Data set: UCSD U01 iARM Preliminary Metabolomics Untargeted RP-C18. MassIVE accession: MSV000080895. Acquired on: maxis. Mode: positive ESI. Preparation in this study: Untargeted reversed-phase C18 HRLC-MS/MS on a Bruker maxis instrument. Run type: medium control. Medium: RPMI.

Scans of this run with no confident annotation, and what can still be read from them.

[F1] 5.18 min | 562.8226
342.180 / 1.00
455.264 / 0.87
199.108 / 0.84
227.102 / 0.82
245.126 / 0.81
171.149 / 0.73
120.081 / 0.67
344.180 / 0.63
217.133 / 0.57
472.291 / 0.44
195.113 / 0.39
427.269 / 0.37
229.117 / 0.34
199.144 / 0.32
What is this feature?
Formula: undetermined. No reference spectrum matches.

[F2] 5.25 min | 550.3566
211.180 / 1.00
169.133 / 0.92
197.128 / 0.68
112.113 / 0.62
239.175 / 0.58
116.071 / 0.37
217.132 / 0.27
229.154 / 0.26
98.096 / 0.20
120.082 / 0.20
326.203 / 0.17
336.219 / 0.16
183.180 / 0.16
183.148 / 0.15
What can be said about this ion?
Likely formula C28H47N5O6 ([M+H]+, ion C28H48N5O6+). A better scan would help confirm this.
Assigned peaks: 98.096 C6H12N+ | 112.113 C7H14N+ | 116.071 C5H10NO2+ | 120.082 C8H10N+ | 169.133 C9H17N2O+ | 197.128 C10H17N2O2+ | 229.154 C11H21N2O3+ | 239.175 C13H23N2O2+ | 326.203 C11H28N5O6+ | 336.219 C19H30NO4+

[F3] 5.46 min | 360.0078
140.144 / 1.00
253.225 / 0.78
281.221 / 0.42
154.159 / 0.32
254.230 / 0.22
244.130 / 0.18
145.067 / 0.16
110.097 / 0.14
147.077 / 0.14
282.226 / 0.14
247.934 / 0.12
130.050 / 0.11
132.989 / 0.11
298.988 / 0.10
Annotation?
Small ions: 154.159 C10H20N+, 140.144 C9H18N+, 110.097 C7H12N+. Formula: undetermined. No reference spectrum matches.

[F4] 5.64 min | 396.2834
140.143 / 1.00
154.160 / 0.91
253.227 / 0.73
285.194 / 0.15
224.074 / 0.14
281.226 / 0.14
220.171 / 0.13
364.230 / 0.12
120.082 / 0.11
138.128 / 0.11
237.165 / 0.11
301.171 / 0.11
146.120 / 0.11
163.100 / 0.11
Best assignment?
Small ions: 154.160 C10H20N+, 140.143 C9H18N+. Formula: undetermined. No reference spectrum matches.

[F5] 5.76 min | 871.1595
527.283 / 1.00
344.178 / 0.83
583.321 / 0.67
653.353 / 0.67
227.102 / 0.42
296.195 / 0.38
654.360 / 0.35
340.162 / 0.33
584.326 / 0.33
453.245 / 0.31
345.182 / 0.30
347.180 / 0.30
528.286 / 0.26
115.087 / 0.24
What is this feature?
Small ions: 115.087 C5H11N2O+. Formula: undetermined. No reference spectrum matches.

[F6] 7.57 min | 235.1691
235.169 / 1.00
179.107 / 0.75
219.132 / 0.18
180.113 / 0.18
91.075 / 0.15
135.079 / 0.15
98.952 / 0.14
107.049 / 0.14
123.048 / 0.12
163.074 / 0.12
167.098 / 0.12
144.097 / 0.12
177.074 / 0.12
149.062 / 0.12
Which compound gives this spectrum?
Ion formula probably C15H23O2+.

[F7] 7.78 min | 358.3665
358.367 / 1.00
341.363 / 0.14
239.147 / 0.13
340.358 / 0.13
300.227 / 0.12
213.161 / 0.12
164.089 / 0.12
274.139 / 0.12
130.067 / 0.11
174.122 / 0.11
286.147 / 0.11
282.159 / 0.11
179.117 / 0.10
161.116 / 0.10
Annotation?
Ion formula probably C22H48NO2+.

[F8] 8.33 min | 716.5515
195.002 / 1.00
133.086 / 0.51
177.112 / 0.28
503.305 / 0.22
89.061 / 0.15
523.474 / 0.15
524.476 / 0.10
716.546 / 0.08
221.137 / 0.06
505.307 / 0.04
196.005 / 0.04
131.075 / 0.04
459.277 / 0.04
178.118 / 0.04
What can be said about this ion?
Ion formula probably C36H78NO12+.
Assigned peaks: 89.061 C4H9O2+ | 133.086 C6H13O3+ | 177.112 C8H17O4+ | 221.137 C10H21O5+ | 459.277 C20H43O11+ | 503.305 C22H47O12+ | 523.474 C33H63O4+ | 716.546 C36H78NO12+ precursor

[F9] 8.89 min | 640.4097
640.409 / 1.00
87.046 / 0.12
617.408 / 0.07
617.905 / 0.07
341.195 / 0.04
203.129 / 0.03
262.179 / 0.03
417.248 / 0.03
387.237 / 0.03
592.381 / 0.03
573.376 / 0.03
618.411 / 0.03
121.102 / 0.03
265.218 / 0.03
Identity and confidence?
Small ions: 87.046 C4H7O2+. Formula: undetermined. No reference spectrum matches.

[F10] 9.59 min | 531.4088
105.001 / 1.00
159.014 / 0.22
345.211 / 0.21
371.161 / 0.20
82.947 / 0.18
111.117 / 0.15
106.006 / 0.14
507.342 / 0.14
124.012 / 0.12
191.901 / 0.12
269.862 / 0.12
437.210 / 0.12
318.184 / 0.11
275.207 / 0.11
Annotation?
Likely formula C30H58O5S ([M+H]+, ion C30H59O5S+).

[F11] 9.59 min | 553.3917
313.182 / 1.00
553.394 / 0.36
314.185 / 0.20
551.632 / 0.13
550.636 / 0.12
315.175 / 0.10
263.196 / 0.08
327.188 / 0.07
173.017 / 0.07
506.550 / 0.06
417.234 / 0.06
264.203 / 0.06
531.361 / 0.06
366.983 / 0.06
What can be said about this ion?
Ion formula probably C30H58NaO5S+. This ion alone may not settle the call.

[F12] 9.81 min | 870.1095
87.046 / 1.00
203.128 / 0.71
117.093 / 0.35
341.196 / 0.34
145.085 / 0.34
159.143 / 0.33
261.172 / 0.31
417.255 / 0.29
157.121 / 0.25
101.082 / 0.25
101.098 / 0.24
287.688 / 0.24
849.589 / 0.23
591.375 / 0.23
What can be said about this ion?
Small ions: 117.093 C6H13O2+, 101.098 C6H13O+, 87.046 C4H7O2+. Formula: undetermined. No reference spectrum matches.

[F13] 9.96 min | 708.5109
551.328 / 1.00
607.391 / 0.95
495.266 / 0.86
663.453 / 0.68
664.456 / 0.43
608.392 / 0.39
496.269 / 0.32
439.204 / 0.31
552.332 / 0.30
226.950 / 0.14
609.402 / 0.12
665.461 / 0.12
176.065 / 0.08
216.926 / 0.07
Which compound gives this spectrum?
Precursor loses C2H7N to 663.453. Candidate ion formulas, none certain: C37H76NO7P2+ 0.15. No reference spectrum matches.
